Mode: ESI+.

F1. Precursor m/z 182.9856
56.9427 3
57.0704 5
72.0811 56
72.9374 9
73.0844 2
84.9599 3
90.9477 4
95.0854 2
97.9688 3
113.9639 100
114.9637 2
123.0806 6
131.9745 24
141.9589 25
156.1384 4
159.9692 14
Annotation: Likely iron adduct ion: FeC5H7N2O2+. tR 189 s.

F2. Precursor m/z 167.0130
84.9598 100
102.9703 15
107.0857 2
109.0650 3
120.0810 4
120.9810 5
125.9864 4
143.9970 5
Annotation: Reads as inorganic or metal-containing ion. tR 197 s.

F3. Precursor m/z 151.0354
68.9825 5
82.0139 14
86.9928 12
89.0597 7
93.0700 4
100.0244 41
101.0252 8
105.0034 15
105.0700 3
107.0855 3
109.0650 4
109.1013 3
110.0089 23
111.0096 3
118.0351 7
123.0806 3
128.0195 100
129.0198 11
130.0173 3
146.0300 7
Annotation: Likely magnesium adduct ion: MgC5H7N2O2+. tR 175 s.

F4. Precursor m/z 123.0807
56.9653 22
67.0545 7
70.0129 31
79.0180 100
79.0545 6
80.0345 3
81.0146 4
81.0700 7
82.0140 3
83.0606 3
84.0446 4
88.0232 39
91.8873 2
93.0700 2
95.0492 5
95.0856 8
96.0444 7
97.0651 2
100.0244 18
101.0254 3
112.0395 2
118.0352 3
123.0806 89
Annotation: Likely formula C8H10O ([M+H]+, ion C8H11O+). tR 165 s.

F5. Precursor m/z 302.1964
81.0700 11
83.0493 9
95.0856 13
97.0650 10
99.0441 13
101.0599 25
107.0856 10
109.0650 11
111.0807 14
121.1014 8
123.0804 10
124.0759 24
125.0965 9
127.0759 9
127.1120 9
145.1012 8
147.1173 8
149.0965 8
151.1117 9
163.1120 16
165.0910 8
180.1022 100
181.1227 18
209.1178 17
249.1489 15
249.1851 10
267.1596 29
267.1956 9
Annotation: The ion is C15H28NO5+. tR 189 s.
Assigned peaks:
81.0700 C6H9+
83.0493 C5H7O+
95.0856 C7H11+
97.0650 C6H9O+
99.0441 C5H7O2+
101.0599 C5H9O2+
107.0856 C8H11+
109.0650 C7H9O+
111.0807 C7H11O+
121.1014 C9H13+
123.0804 C8H11O+
125.0965 C8H13O+
127.0759 C7H11O2+
127.1120 C8H15O+
145.1012 C11H13+
147.1173 C11H15+
149.0965 C10H13O+
151.1117 C10H15O+
163.1120 C11H15O+
165.0910 C10H13O2+
181.1227 C11H17O2+
209.1178 C12H17O3+ (loss of C3H11NO2)
249.1489 C15H21O3+ (loss of 2 H2O + NH3)
267.1596 C15H23O4+ (loss of H2O + NH3)

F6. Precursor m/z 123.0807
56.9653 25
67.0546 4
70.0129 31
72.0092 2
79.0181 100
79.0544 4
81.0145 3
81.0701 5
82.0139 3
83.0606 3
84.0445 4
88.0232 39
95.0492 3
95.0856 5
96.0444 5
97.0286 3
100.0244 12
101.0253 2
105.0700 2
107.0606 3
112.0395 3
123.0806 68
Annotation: Likely formula C8H10O ([M+H]+, ion C8H11O+). tR 188 s.

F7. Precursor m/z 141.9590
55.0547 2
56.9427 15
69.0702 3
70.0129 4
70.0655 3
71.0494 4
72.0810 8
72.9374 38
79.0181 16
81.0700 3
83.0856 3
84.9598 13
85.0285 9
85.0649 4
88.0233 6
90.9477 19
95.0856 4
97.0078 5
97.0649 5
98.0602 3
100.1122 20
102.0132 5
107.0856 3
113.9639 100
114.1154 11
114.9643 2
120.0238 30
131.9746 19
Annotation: Likely iron adduct ion: FeC3H4NO2+. tR 177 s.

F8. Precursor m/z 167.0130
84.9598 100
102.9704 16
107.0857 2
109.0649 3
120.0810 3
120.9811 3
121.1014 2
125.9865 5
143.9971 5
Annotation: Reads as inorganic or metal-containing ion. tR 186 s.

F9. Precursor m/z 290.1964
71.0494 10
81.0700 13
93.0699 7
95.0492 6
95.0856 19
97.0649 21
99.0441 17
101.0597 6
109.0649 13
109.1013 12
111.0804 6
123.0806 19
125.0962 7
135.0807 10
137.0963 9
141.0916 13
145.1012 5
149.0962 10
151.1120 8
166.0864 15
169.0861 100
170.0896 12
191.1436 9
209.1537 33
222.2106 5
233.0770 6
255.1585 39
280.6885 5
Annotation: Likely formula C14H24O5 ([M+NH4]+, ion C14H28NO5+). tR 195 s.
Assigned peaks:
71.0494 C4H7O+
81.0700 C6H9+
93.0699 C7H9+
95.0492 C6H7O+
95.0856 C7H11+
97.0649 C6H9O+
99.0441 C5H7O2+
101.0597 C5H9O2+
109.0649 C7H9O+
109.1013 C8H13+
111.0804 C7H11O+
123.0806 C8H11O+
125.0962 C8H13O+
135.0807 C9H11O+
137.0963 C9H13O+
141.0916 C8H13O2+
145.1012 C11H13+
149.0962 C10H13O+
151.1120 C10H15O+
191.1436 C13H19O+ (loss of CH9NO4)
209.1537 C13H21O2+ (loss of CH7NO3)
255.1585 C14H23O4+ (loss of H2O + NH3)

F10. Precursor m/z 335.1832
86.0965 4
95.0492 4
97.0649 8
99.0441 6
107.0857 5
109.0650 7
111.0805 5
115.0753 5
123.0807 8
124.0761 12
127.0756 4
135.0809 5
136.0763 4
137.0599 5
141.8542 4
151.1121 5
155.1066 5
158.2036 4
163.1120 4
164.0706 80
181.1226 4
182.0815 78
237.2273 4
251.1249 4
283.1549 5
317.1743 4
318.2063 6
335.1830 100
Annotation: Ion formula probably C17H28NaO5+. Another ion of the same compound would help confirm this. Much of the strong signal is not assigned to this ion. tR 184 s.

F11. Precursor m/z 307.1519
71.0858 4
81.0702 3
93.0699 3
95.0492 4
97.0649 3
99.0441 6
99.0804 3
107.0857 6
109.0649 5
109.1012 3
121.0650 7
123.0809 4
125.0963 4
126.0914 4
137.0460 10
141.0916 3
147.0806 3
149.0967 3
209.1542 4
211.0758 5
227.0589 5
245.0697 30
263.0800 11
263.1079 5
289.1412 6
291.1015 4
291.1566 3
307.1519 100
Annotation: Ion formula probably C15H24NaO5+. This scan alone may not settle the call. tR 181 s.

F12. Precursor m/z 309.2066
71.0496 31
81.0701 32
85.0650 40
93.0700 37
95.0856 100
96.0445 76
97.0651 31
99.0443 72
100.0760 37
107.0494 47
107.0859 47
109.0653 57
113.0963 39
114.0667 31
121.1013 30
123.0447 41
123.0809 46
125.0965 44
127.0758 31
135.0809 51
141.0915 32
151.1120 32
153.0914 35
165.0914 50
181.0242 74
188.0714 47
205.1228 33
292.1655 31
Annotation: Ion formula probably C18H29O4+. tR 176 s.
Assigned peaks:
71.0496 C4H7O+
81.0701 C6H9+
85.0650 C5H9O+
93.0700 C7H9+
95.0856 C7H11+
97.0651 C6H9O+
99.0443 C5H7O2+
107.0494 C7H7O+
107.0859 C8H11+
109.0653 C7H9O+
113.0963 C7H13O+
121.1013 C9H13+
123.0447 C7H7O2+
123.0809 C8H11O+
125.0965 C8H13O+
127.0758 C7H11O2+
135.0809 C9H11O+
141.0915 C8H13O2+
151.1120 C10H15O+
153.0914 C9H13O2+
165.0914 C10H13O2+
205.1228 C13H17O2+

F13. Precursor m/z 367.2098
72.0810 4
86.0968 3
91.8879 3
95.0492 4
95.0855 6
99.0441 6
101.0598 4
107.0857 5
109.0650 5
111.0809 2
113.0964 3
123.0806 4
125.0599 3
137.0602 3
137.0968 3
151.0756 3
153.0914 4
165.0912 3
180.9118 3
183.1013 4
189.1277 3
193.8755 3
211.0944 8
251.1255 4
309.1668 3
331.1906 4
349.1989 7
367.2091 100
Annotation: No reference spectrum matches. No confident formula. Neutral losses: H2O to 349.1989. Fragments with one fitting formula: 165.0912 C10H13O2+, 153.0914 C9H13O2+, 151.0756 C9H11O2+, 137.0602 C8H9O2+, 125.0599 C7H9O2+, 123.0806 C8H11O+, 113.0964 C7H13O+, 111.0809 C7H11O+, 109.0650 C7H9O+, 107.0857 C8H11+, 101.0598 C5H9O2+, 99.0441 C5H7O2+, 95.0855 C7H11+, 95.0492 C6H7O+, 86.0968 C5H12N+, 72.0810 C4H10N+. tR 179 s.

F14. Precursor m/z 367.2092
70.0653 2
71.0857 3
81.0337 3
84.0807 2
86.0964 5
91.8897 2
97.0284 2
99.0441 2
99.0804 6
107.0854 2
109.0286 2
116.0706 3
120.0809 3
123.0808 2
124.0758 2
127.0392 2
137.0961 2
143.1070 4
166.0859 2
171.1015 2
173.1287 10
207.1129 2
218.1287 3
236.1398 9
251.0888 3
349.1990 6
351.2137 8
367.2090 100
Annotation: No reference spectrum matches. Ranked ion formulas (unconfirmed): C16H27N6O4+ (92% of fragment height). Top candidate: [M+H]+ of C16H26N6O4. Under C16H27N6O4+: main product ions: 349.1990 C16H25N6O3+, 251.0888 C9H11N6O3+, 236.1398 C12H18N3O2+, 218.1287 C12H16N3O+, 207.1129 C11H15N2O2+, 173.1287 C8H17N2O2+, 171.1015 C9H15O3+, 166.0859 C9H12NO2+, 143.1070 C8H15O2+, 137.0961 C9H13O+, 127.0392 C6H7O3+, 124.0758 C7H10NO+, 123.0808 C8H11O+, 120.0809 C8H10N+, 116.0706 C5H10NO2+, 109.0286 C6H5O2+, 107.0854 C8H11+, 99.0804 C6H11O+, 99.0441 C5H7O2+, 97.0284 C5H5O2+, 86.0964 C5H12N+, 84.0807 C5H10N+, 81.0337 C5H5O+, 71.0857 C5H11+, 70.0653 C4H8N+. Neutral losses: H2O to 349.1990. tR 168 s.

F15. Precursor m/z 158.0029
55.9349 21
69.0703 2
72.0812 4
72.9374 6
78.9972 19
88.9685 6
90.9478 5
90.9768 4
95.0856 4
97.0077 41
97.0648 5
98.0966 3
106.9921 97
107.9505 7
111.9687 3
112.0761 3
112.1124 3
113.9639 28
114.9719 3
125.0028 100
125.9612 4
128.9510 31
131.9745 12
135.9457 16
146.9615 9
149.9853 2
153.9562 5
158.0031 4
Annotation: Likely iron adduct ion: FeC5H10O2+. This scan alone may not settle the call. tR 171 s.

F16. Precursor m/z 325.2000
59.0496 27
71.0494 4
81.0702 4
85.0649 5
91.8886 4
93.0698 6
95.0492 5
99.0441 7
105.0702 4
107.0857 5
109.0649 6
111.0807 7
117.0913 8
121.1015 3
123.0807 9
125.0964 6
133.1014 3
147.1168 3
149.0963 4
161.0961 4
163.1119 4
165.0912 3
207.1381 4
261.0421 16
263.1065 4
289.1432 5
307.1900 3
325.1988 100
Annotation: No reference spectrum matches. No confident formula. Neutral losses: H2O to 307.1900. Fragments with one fitting formula: 165.0912 C10H13O2+, 163.1119 C11H15O+, 149.0963 C10H13O+, 147.1168 C11H15+, 133.1014 C10H13+, 125.0964 C8H13O+, 123.0807 C8H11O+, 121.1015 C9H13+, 117.0913 C6H13O2+, 111.0807 C7H11O+, 109.0649 C7H9O+, 107.0857 C8H11+, 105.0702 C8H9+, 99.0441 C5H7O2+, 95.0492 C6H7O+, 93.0698 C7H9+, 85.0649 C5H9O+, 81.0702 C6H9+, 71.0494 C4H7O+, 59.0496 C3H7O+. tR 186 s.

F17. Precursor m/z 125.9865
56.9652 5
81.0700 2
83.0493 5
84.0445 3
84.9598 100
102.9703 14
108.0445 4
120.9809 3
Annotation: Likely calcium adduct ion: CaC3H4NO2+. tR 198 s.

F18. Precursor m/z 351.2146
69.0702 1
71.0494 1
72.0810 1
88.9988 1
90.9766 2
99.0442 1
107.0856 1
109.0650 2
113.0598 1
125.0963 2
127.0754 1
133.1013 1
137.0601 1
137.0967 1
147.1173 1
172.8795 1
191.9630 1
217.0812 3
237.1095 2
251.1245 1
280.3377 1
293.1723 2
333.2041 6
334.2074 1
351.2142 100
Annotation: Likely formula C18H32O5 ([M+Na]+, ion C18H32NaO5+). This scan alone may not settle the call. tR 190 s.
Assigned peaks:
69.0702 C5H9+
71.0494 C4H7O+
99.0442 C5H7O2+
107.0856 C8H11+
109.0650 C7H9O+
113.0598 C6H9O2+
125.0963 C8H13O+
127.0754 C7H11O2+
133.1013 C10H13+
137.0601 C8H9O2+
137.0967 C9H13O+
147.1173 C11H15+
237.1095 C11H18NaO4+
293.1723 C15H26NaO4+ (loss of C3H6O)
333.2041 C18H30NaO4+ (loss of H2O)
351.2142 C18H32NaO5+ precursor

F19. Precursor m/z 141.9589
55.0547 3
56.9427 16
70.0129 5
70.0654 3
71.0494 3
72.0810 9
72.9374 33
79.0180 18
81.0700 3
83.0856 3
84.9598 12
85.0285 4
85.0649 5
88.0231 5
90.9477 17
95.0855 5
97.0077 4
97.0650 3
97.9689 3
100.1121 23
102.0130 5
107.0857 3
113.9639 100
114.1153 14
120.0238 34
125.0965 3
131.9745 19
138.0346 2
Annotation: Likely iron adduct ion: FeC3H4NO2+. tR 188 s.
